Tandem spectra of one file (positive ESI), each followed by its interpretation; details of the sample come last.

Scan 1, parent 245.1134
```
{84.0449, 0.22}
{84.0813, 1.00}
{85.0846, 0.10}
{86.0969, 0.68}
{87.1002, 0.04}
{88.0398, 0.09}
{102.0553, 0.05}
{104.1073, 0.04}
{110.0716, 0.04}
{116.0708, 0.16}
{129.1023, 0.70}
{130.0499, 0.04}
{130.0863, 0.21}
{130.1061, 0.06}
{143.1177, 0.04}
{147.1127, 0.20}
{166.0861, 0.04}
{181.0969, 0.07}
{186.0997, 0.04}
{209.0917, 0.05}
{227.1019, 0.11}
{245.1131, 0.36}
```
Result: Best ion formula, uncertain: C10H17N2O5+. This scan alone may not settle the call. Confidence 0.85. Retention 38 s.
Peak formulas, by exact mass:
m/z 245.1131 precursor
m/z 227.1019 C10H15N2O4+ loss of H2O
m/z 209.0917 C10H13N2O3+ loss of 2 H2O
m/z 181.0969 C9H13N2O2+ loss of CH2O2 + H2O
m/z 147.1127 C6H15N2O2+ loss of C4H2O3
m/z 130.0863 C6H12NO2+ loss of C4H5NO3
m/z 130.0499 C5H8NO3+ loss of C5H9NO2
m/z 129.1023 C6H13N2O+ loss of C4H4O4
m/z 116.0708 C5H10NO2+ loss of C5H7NO3
m/z 102.0553 C4H8NO2+ loss of C6H9NO3
m/z 88.0398 C3H6NO2+ loss of C7H11NO3
m/z 86.0969 C5H12N+ loss of C5H5NO5
m/z 84.0813 C5H10N+ loss of C5H7NO5
m/z 84.0449 C4H6NO+ loss of C6H11NO4

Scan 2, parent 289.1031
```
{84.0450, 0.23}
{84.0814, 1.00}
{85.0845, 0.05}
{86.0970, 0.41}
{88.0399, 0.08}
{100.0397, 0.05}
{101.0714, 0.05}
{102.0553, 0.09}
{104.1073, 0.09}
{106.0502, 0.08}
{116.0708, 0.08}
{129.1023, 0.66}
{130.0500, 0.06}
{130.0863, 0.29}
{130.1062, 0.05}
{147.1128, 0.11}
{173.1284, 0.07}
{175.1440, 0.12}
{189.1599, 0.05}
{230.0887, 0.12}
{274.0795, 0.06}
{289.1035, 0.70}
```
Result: Fragments with one fitting formula: 147.1128 C6H15N2O2+, 130.0863 C6H12NO2+, 130.0500 C5H8NO3+, 129.1023 C6H13N2O+, 116.0708 C5H10NO2+, 106.0502 C3H8NO3+, 104.1073 C5H14NO+, 102.0553 C4H8NO2+, 101.0714 C4H9N2O+, 88.0399 C3H6NO2+, 86.0970 C5H12N+, 84.0814 C5H10N+, 84.0450 C4H6NO+. Ranked ion formulas (unconfirmed): C11H17N2O7+ (82% of fragment height). Retention 38 s.

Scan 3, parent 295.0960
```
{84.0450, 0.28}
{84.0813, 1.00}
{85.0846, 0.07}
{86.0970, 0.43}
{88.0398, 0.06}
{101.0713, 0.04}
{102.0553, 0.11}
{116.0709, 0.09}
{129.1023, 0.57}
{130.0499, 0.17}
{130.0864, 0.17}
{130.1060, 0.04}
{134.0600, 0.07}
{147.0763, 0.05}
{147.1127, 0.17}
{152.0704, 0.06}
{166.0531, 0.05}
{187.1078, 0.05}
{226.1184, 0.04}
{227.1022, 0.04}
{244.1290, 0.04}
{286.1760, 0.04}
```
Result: Best ion formula, uncertain: C10H19N2O6S+. The call may need more than this one scan. Confidence 0.53. Retention 39 s.
Peak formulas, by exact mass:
m/z 187.1078 C8H15N2O3+ loss of C2H4O3S
m/z 166.0531 C5H12NO3S+ loss of C5H7NO3
m/z 152.0704 C8H10NO2+ loss of C2H9NO4S
m/z 147.1127 C6H15N2O2+ loss of C4H4O4S
m/z 147.0763 C5H11N2O3+ loss of C5H8O3S
m/z 134.0600 C8H8NO+ loss of C2H11NO5S
m/z 130.0864 C6H12NO2+ loss of C4H7NO4S
m/z 130.0499 C5H8NO3+ loss of C5H11NO3S
m/z 129.1023 C6H13N2O+ loss of C4H6O5S
m/z 116.0709 C5H10NO2+ loss of C5H9NO4S
m/z 102.0553 C4H8NO2+ loss of C6H11NO4S
m/z 101.0713 C4H9N2O+ loss of C6H10O5S
m/z 88.0398 C3H6NO2+
m/z 86.0970 C5H12N+
m/z 84.0813 C5H10N+
m/z 84.0450 C4H6NO+

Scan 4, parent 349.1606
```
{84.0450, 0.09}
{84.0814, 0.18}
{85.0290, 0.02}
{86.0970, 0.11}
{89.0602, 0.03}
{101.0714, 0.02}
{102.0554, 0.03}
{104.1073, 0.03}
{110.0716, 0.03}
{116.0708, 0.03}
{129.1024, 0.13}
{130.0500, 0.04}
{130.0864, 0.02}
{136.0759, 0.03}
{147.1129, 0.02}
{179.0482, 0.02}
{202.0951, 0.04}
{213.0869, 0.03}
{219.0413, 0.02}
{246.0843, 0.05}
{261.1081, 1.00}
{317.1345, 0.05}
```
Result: Best ion formula, uncertain: C14H25N2O8+. This ion alone may not settle the call. Confidence 0.75. Retention 40 s.
Peak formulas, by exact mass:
m/z 317.1345 C13H21N2O7+ loss of CH4O
m/z 261.1081 C10H17N2O6+ loss of C4H8O2
m/z 130.0500 C5H8NO3+
m/z 129.1024 C6H13N2O+
m/z 86.0970 C5H12N+
m/z 84.0814 C5H10N+
m/z 84.0450 C4H6NO+

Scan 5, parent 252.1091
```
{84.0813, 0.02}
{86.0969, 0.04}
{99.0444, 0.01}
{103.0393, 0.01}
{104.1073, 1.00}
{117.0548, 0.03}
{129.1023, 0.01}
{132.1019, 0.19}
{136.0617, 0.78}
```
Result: The ion is C10H14N5O3+. Retention 41 s.

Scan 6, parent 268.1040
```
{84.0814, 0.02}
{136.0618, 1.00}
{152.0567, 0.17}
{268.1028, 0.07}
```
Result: [M+H]+ of C10H13N5O4; best candidate, uncertain: Adenosine, Nc1ncnc2c1ncn2C1OC(CO)C(O)C1O. Likely class: Purine nucleosides. Confidence 0.68. Retention 42 s.
Peak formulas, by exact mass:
m/z 268.1028 precursor
m/z 152.0567 C5H6N5O+ loss of C5H8O3
m/z 136.0618 C5H6N5+ loss of C5H8O4
Structure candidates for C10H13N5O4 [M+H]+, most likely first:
Adenosine, Nc1ncnc2c1ncn2C1OC(CO)C(O)C1O: 0.68
something else: 0.32

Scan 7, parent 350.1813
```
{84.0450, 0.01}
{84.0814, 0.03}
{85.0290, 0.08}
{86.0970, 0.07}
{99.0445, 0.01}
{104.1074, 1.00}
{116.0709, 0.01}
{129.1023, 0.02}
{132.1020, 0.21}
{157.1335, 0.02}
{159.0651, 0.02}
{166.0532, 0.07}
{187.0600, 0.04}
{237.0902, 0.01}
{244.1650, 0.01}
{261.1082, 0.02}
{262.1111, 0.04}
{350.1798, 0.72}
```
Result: Fragments with one fitting formula: 132.1020 C6H14NO2+, 104.1074 C5H14NO+, 86.0970 C5H12N+, 85.0290 C4H5O2+. Ranked ion formulas (unconfirmed): C15H28NO8+ (69% of fragment height); C16H32NO3S2+ (68% of fragment height). Retention 43 s.

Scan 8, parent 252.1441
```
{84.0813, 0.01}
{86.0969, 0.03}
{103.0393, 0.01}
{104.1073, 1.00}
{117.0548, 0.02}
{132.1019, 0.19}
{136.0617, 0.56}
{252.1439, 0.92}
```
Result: C10H22NO6+; most likely C10H22NO6 as [M]+. No structure assigned. Confidence 0.77. Retention 43 s.
Peak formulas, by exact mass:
m/z 252.1439 precursor
m/z 132.1019 C6H14NO2+ loss of C4H8O4
m/z 104.1073 C5H14NO+ loss of C5H8O5
Structure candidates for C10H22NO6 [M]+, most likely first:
C[N+](C)(C)CCOC(=O)C(O)C(O)C(O)CO (in silico): 0.20
something else: 0.80

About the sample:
Source given for the study: environmental samples
Instrument: Q Exactive
Run details: material: seawater dissolved organic matter; setting: sea foam; extract: PPL solid-phase extraction
Study: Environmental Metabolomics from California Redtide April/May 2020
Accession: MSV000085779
